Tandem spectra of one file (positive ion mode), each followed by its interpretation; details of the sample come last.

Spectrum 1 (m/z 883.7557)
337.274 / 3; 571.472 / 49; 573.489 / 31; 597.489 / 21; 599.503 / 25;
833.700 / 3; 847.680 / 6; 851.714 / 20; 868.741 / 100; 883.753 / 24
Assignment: Ion formula probably C55H99N2O6+. This ion alone may not settle the call. Elutes at 591 s.

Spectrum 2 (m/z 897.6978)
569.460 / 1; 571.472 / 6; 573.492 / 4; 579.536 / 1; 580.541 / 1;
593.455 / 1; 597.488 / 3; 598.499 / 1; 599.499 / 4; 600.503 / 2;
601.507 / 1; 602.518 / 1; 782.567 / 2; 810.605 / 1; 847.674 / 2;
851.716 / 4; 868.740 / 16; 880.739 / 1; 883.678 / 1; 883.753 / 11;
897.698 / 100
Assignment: Ion formula probably C57H94NaO6+. A better scan would help confirm this. Elutes at 591 s.

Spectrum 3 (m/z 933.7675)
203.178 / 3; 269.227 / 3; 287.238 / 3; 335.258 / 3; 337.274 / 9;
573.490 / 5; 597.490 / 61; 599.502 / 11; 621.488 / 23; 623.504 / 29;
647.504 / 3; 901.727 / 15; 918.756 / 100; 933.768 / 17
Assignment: Ion formula probably C59H101N2O6+. This ion alone may not settle the call. Elutes at 592 s.
Peaks: 337.274: C21H37O3+ | 573.490: C37H65O4+ | 597.490: C39H65O4+ | 933.768: precursor

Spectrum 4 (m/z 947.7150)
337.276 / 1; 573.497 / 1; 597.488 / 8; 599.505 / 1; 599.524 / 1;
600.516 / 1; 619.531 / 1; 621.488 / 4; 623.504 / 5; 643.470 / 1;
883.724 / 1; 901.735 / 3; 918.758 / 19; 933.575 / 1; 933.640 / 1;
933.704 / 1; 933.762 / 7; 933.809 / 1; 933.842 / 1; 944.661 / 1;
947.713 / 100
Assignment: Ion formula probably C61H96NaO6+. A better scan would help confirm this. Elutes at 592 s.

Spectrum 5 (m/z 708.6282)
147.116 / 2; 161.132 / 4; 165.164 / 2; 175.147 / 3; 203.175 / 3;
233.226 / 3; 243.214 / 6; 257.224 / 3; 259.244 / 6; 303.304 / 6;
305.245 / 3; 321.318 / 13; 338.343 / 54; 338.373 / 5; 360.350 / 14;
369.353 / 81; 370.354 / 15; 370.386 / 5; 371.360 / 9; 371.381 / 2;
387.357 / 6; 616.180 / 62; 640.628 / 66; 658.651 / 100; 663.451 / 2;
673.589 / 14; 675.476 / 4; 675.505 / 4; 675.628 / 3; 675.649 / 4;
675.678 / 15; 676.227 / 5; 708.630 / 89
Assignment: Ion formula probably C47H82NO3+. Elutes at 593 s.

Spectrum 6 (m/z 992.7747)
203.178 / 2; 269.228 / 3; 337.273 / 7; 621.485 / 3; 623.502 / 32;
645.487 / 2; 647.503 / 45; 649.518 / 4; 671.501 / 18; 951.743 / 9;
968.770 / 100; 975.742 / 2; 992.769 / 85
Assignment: Composition C65H102NO6+; not identified further. Elutes at 595 s.

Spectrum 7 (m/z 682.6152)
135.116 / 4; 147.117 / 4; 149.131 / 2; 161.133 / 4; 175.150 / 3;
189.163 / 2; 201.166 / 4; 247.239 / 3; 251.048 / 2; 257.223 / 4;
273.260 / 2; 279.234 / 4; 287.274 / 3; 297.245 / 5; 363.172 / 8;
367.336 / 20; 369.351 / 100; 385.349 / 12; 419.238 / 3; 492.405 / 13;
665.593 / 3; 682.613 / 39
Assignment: Likely the lipid CE 18:2;O (C45H76O3, [M+NH4]+). Elutes at 595 s.
Peaks: 161.133: C12H17+ | 367.336: C27H43+ | 369.351: C27H45+ | 385.349: C27H45O+ | 682.613: precursor

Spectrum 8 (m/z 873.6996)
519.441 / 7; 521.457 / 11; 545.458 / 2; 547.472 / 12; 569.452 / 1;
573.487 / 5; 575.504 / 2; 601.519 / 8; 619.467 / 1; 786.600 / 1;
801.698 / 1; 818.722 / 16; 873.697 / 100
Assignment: Ion formula probably C55H94NaO6+. This ion alone may not settle the call. Elutes at 596 s.

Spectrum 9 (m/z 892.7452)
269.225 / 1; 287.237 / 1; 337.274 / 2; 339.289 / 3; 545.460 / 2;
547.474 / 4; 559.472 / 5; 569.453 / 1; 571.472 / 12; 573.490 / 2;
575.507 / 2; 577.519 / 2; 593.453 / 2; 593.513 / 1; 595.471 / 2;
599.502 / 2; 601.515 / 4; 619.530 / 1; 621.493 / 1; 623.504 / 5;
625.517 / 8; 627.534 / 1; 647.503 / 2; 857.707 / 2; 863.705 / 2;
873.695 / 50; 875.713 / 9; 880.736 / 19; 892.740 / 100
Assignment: Composition C57H98NO6+; not identified further. Elutes at 596 s.
Peaks: 339.289: C21H39O3+ | 547.474: C35H63O4+ | 559.472: C36H63O4+ | 571.472: C37H63O4+ | 573.490: C37H65O4+ | 577.519: C37H69O4+ | 593.453: C39H61O4+ | 601.515: C39H69O4+ | 623.504: C41H67O4+ | 625.517: C41H69O4+ | 857.707: C57H93O5+ (H2O + NH3 lost) | 875.713: C57H95O6+ (NH3 lost) | 892.740: precursor

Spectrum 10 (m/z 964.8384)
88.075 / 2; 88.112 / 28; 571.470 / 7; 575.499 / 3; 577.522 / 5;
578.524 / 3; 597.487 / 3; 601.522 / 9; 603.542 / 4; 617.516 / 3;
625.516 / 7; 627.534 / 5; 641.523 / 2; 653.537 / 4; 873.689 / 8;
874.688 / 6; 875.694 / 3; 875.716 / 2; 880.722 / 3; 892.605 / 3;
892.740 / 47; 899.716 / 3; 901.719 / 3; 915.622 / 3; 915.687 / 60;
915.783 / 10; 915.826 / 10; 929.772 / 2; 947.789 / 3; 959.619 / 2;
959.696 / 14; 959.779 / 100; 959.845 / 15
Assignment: Ion formula probably C62H110NO6+. A better scan would help confirm this. Elutes at 597 s.

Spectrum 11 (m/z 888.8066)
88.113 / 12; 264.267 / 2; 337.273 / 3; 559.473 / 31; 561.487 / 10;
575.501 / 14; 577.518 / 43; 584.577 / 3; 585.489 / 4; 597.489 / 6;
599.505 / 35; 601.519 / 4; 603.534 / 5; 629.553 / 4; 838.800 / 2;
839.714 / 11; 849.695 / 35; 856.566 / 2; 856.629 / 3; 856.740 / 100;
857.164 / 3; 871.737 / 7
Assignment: Ion formula probably C56H106NO6+. Elutes at 599 s.

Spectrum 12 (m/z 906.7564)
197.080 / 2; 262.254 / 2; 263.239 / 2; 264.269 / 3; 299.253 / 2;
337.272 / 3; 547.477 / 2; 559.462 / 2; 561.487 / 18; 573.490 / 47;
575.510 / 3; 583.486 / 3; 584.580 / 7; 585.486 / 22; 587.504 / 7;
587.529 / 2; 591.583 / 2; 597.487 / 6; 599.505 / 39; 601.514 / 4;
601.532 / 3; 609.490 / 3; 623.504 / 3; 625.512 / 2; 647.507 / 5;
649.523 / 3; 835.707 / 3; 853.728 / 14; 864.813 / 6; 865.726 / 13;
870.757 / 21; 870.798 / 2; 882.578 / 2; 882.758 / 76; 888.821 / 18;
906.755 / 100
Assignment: Ion formula probably C58H100NO6+. Elutes at 601 s.
Peaks: 561.487: C36H65O4+ | 573.490: C37H65O4+ | 584.580: C40H74NO+ | 585.486: C38H65O4+ | 587.504: C38H67O4+ | 597.487: C39H65O4+ | 599.505: C39H67O4+ | 623.504: C41H67O4+ | 647.507: C43H67O4+ | 853.728: C55H97O6+ (C3H3N lost) | 865.726: C56H97O6+ (C2H3N lost) | 906.755: precursor

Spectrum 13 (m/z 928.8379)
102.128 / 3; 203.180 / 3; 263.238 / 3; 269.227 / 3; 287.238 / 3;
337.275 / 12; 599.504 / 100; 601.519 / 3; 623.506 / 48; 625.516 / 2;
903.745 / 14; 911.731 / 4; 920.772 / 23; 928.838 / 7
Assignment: Ion formula probably C59H110NO6+. Elutes at 601 s.
Peaks: 337.275: C21H37O3+ | 599.504: C39H67O4+ | 928.838: precursor

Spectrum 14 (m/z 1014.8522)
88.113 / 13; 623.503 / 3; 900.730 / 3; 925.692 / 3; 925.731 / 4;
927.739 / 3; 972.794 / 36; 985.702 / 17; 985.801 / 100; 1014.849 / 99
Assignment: Ion formula probably C66H112NO6+. A better scan would help confirm this. Elutes at 602 s.

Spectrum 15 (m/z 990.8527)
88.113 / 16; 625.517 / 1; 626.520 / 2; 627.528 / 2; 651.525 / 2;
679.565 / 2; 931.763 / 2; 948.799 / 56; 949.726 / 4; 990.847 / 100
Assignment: Precursor loses C3H6 to 948.799. By mass alone: 88.113 C5H14N+. Elutes at 604 s.

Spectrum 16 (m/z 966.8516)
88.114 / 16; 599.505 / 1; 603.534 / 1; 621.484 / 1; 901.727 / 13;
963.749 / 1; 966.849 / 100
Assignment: Ion formula probably C62H112NO6+. A better scan would help confirm this. Elutes at 607 s.

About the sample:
Sample origin: Mus musculus
Treatment: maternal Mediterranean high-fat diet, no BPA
Material: plasma
Time: 10 months
Data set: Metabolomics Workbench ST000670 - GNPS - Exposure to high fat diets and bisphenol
